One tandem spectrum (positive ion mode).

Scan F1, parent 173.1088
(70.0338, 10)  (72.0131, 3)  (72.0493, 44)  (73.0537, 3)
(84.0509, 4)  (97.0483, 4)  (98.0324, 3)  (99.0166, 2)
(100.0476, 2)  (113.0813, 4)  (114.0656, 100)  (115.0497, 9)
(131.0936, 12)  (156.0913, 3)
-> No formula scored well. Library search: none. tR 35 s.

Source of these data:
Species: Boletopsis grisea group
Acquired on: impact HD
Study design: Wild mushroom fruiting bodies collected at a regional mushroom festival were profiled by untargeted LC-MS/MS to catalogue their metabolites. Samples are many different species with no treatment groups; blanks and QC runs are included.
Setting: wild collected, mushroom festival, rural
Extract: methanol
Material: mushroom fruiting body tissue
Project: Mount Pisgah Mushrooms 2019 Samples
Tags: Mushrooms, Mount Pisgah
